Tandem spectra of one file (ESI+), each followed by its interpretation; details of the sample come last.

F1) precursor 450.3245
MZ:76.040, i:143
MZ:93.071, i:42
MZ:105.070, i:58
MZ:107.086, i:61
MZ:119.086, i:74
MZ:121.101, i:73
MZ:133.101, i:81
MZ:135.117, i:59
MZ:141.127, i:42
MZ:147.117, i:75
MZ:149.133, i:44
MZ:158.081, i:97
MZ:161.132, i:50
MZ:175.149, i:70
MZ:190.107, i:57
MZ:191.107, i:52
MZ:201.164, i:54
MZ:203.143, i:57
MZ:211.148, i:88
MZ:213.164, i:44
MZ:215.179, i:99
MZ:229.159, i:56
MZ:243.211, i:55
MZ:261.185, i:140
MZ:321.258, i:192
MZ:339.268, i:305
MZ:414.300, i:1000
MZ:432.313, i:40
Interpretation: Low-mass fragments fit 161.132 C12H17+, 158.081 C7H12NO3+, 147.117 C11H15+, 135.117 C10H15+, 133.101 C10H13+, 121.101 C9H13+, 119.086 C9H11+, 107.086 C8H11+, 105.070 C8H9+. RT 6.1 min.

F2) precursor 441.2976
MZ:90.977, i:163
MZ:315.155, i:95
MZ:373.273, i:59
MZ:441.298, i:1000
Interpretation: Likely formula C26H42O4 ([M+Na]+, ion C26H42NaO4+). RT 6.0 min.

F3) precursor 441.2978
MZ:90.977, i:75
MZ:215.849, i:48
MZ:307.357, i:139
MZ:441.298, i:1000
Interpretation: Ion formula probably C26H42NaO4+. This scan alone may not settle the call. RT 5.9 min.

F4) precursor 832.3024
MZ:89.060, i:391, ion:C4H9O2+
MZ:133.086, i:97, ion:C6H13O3+
MZ:149.023, i:1000, ion:C8H5O3+
MZ:193.050, i:600, ion:C10H9O4+
MZ:237.076, i:190, ion:C12H13O5+
MZ:281.102, i:268, ion:C14H17O6+
MZ:325.127, i:35
MZ:473.144, i:337, ion:C24H25O10+
MZ:517.170, i:26
MZ:709.213, i:49
Interpretation: Likely formula C40H46O18 ([M+NH4]+, ion C40H50NO18+). Estimated probability 0.83. RT 6.0 min.
Structure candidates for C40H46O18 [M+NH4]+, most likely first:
  O=C(OCCOCCO)c1ccc(C(=O)OCCOCCOC(=O)c2ccc(C(=O)OCCOCCOC(=O)c3ccc(C(=O)OCCOCCO)cc3)cc2)cc1 (0.10)
  O=C(OCCOCCO)c1ccccc1C(=O)OCCOCCOC(=O)c1ccccc1C(=O)OCCOCCOC(=O)c1ccccc1C(=O)OCCOCCO (in silico) (0.06)
  O=C(OCCOCCOCCO)c1ccccc1C(=O)OCCOC(=O)c1ccccc1C(=O)OCCOC(=O)c1ccccc1C(=O)OCCOCCOCCO (in silico) (0.03)
  not listed (0.81)

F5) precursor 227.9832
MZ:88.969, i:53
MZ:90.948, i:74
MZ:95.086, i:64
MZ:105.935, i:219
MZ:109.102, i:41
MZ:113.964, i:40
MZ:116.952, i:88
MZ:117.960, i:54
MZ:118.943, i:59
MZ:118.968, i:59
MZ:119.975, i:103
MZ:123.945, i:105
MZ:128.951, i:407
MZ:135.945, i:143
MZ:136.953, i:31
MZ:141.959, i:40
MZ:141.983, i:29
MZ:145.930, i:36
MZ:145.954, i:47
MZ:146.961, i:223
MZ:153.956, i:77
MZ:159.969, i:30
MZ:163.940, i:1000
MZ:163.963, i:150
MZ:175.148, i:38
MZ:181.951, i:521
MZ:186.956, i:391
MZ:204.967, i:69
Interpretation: Reads as inorganic or metal-containing ion. Estimated probability 0.80. RT 5.8 min.

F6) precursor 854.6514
MZ:85.102, i:520, ion:C6H13+
MZ:91.924, i:30
MZ:127.148, i:141, ion:C9H19+
MZ:149.023, i:1000, ion:C8H5O3+
MZ:167.034, i:78, ion:C8H7O4+
MZ:275.163, i:68, ion:C17H23O3+
MZ:293.174, i:70
MZ:419.317, i:82, ion:C26H43O4+
Interpretation: [2M+NH4]+ of C26H42O4; a weak lead is Diisononyl phthalate, CC(C)CCCCCCOC(=O)c1ccccc1C(=O)OCCCCCCC(C)C or something close to it. Class: Benzene and substituted derivatives. Another ion of the same compound would help confirm this. Estimated probability 0.56. RT 6.4 min.

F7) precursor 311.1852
MZ:111.044, i:42, ion:C6H7O2+
MZ:153.054, i:75, ion:C8H9O3+
MZ:181.049, i:40
MZ:191.106, i:46, ion:C12H15O2+
MZ:209.117, i:1000, ion:C12H17O3+
MZ:237.112, i:846, ion:C13H17O4+ (C4H10O lost)
MZ:255.123, i:196, ion:C13H19O5+ (C4H8 lost)
MZ:293.174, i:101, ion:C17H25O4+ (H2O lost)
MZ:311.184, i:87, ion:precursor
Interpretation: Ion formula probably C17H27O5+. Estimated probability 0.83. RT 6.3 min.

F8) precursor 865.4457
MZ:86.061, i:245, ion:C4H8NO+
MZ:100.040, i:1000, ion:C4H6NO2+
MZ:100.112, i:584, ion:C6H14N+
MZ:114.128, i:191, ion:C7H16N+
MZ:120.081, i:334, ion:C8H10N+
MZ:128.107, i:179, ion:C7H14NO+
MZ:154.123, i:239, ion:C9H16NO+
MZ:156.102, i:102, ion:C8H14NO2+
MZ:166.086, i:158, ion:C9H12NO2+
MZ:168.102, i:159, ion:C9H14NO2+
MZ:169.097, i:76, ion:C8H13N2O2+
MZ:171.149, i:296, ion:C9H19N2O+
MZ:177.066, i:130, ion:C9H9N2O2+
MZ:185.092, i:554, ion:C8H13N2O3+
MZ:199.144, i:465, ion:C10H19N2O2+
MZ:205.061, i:558, ion:C10H9N2O3+
MZ:217.155, i:59, ion:C10H21N2O3+
MZ:256.129, i:76, ion:C11H18N3O4+
MZ:270.181, i:279, ion:C13H24N3O3+
MZ:290.149, i:113, ion:C13H18N6O2+•
MZ:307.366, i:65
MZ:312.190, i:360
MZ:318.144, i:93
MZ:383.229, i:500
MZ:384.230, i:56
MZ:548.307, i:73
MZ:566.220, i:53, ion:C23H32N7O10+
MZ:865.440, i:137, ion:precursor
Interpretation: Likely formula C43H60N8O11 ([M+H]+, ion C43H61N8O11+). Class: Peptidomimetics. Estimated probability 0.99. RT 6.4 min.
Structure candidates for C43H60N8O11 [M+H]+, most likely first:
  CC(C)CC1NC(=O)C(NC(=O)c2ncccc2O)C(C)OC(=O)C(c2ccccc2)N(C)C(=O)C(C)NC(=O)C(C(C)C(C)C)NC(=O)CN(C)C(=O)C2CC(O)CN2C1=O (0.11)
  Viridogrisein I, CC(C)CC1N=C(O)C(NC(=O)c2ncccc2O)C(C)OC(=O)C(c2ccccc2)N(C)C(=O)C(C)N=C(O)C(CC(C)C)N(C)C(=O)CN(C)C(=O)C2CC(O)CN2C1=O (0.04)
  not listed (0.85)

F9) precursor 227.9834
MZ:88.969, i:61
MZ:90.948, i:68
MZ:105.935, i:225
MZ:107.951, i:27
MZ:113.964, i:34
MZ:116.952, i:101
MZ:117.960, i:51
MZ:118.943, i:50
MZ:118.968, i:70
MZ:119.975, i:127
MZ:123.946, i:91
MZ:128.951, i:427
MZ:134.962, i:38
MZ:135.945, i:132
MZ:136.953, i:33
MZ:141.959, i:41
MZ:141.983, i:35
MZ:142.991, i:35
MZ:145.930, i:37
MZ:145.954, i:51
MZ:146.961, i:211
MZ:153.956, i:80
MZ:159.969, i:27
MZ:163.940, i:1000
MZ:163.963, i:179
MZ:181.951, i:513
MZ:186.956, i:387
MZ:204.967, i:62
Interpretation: Reads as inorganic or metal-containing ion. Estimated probability 0.80. RT 5.9 min.

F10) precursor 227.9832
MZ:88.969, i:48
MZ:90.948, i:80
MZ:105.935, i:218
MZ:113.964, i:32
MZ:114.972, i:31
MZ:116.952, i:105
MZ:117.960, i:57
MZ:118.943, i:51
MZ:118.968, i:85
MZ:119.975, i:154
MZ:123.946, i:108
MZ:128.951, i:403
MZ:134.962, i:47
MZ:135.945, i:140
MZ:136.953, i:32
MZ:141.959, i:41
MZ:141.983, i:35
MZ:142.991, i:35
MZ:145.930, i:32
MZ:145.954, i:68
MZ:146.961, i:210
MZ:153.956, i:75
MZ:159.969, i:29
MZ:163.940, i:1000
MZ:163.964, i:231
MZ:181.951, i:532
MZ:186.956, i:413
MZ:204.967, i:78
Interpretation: Reads as inorganic or metal-containing ion. Estimated probability 0.80. RT 6.0 min.

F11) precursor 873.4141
MZ:91.923, i:170
MZ:135.050, i:51
MZ:285.199, i:51
MZ:318.238, i:60
MZ:320.160, i:99
MZ:394.927, i:53
MZ:409.204, i:63
MZ:543.236, i:61
MZ:605.324, i:137
MZ:726.342, i:231, ion:C33H49N7NaO10+
MZ:873.414, i:1000, ion:precursor
Interpretation: [M+Na]+ of C42H58N8O11; a weak lead is CC(C)CC1NC(=O)C(NC(=O)c2ncccc2O)C(C)OC(=O)C(c2ccccc2)N(C)C(=O)CNC(=O)C(C(C)C(C)C)NC(=O)CN(C)C(=O)C2CC(O)CN2C1=O or something close to it. This scan alone may not settle the call. Estimated probability 0.52. RT 6.3 min.

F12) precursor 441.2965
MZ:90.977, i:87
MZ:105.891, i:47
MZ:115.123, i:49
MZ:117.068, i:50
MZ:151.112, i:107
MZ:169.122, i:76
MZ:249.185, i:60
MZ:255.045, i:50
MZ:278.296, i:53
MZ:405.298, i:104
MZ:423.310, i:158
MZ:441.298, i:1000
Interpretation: Ion formula probably C26H42NaO4+. This scan alone may not settle the call. RT 6.2 min.

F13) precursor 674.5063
MZ:91.920, i:89
MZ:91.925, i:60
MZ:99.081, i:117, ion:C6H11O+
MZ:101.097, i:77, ion:C6H13O+
MZ:115.076, i:238, ion:C6H11O2+
MZ:117.091, i:1000, ion:C6H13O2+
MZ:136.047, i:54
MZ:149.048, i:70
MZ:175.133, i:438, ion:C9H19O3+
MZ:175.222, i:60
MZ:233.174, i:114
MZ:280.831, i:64
MZ:303.249, i:65
Interpretation: [M+NH4]+ of C33H68O12; best candidate, uncertain: PPG (11), CC(O)COC(C)COC(C)COC(C)COC(C)COC(C)COC(C)COC(C)COC(C)COC(C)COC(C)CO. Estimated probability 0.69. RT 6.3 min.
Structure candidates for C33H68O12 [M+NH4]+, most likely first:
  PPG (11), CC(O)COC(C)COC(C)COC(C)COC(C)COC(C)COC(C)COC(C)COC(C)COC(C)COC(C)CO (0.69)
  not listed (0.31)

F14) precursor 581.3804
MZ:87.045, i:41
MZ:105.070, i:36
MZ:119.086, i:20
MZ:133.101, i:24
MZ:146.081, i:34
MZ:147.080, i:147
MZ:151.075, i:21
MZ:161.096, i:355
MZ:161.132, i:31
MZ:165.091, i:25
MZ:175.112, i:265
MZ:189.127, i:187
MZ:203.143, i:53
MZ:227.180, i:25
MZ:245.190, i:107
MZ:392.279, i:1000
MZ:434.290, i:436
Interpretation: Tentative formulas, best first: C31H53N2O8+ (score 0.76, explains 97%). Assuming C31H53N2O8+: assigned ions: 434.290 C25H40NO5+, 392.279 C23H38NO4+, 245.190 C17H25O+, 203.143 C14H19O+, 189.127 C13H17O+, 175.112 C12H15O+, 161.096 C11H13O+, 147.080 C10H11O+, 87.045 C4H7O2+. RT 5.8 min.

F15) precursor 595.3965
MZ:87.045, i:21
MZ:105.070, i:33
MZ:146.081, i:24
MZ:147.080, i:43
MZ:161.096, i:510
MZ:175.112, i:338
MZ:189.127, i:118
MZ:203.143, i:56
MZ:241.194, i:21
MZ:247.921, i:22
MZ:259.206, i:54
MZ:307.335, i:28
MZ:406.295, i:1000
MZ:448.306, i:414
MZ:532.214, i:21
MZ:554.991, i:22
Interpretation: Tentative formulas, best first: C32H55N2O8+ (score 0.46, explains 82%). RT 5.8 min.

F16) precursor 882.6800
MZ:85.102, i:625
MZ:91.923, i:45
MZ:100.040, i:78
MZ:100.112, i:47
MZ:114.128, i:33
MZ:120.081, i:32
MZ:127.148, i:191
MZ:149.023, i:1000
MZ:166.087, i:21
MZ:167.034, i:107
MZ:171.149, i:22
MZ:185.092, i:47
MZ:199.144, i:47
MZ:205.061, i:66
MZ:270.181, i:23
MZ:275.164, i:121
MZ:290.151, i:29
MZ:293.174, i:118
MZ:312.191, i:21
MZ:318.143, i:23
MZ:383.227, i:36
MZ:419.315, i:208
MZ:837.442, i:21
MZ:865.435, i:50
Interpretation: Low-mass fragments fit 127.148 C9H19+, 100.040 C4H6NO2+, 85.102 C6H13+. RT 6.4 min.

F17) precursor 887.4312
MZ:97.868, i:42
MZ:307.356, i:57
MZ:423.221, i:60
MZ:523.611, i:47
MZ:619.333, i:90
MZ:696.329, i:78, ion:C40H46N3O8+
MZ:740.362, i:258
MZ:751.890, i:57
MZ:887.428, i:1000, ion:precursor
Interpretation: Ion formula probably C43H60N8NaO11+. This scan alone may not settle the call. Estimated probability 0.57. RT 6.4 min.

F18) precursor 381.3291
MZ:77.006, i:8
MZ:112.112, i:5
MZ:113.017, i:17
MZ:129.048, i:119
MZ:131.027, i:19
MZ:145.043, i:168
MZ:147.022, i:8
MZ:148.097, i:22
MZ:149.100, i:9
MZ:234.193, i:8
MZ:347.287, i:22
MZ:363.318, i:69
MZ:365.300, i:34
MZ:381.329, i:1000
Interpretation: Neutral losses: H2O to 363.318. Low-mass fragments fit 148.097 C6H14NO3+. RT 6.4 min.

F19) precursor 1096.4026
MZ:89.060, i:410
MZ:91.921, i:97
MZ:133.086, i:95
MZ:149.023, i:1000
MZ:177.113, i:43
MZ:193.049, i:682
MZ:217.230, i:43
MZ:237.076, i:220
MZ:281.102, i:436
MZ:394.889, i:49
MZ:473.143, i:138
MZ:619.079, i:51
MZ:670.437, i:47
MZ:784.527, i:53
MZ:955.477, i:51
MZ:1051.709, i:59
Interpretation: Low-mass fragments fit 133.086 C6H13O3+, 89.060 C4H9O2+. RT 6.4 min.

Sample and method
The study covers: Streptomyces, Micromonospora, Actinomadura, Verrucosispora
Acquired on: Q Exactive
Study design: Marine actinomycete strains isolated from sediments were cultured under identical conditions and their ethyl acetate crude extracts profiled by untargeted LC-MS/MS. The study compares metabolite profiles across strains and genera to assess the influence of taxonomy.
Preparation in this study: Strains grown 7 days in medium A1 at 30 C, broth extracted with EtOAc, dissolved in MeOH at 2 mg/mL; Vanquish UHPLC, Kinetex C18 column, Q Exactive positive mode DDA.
Run details: medium: medium A1; time: 7 days; strain: PTE-054; material: bacterial culture crude extract; extract: ethyl acetate; method: Q Exactive, C18, positive mode
Dataset: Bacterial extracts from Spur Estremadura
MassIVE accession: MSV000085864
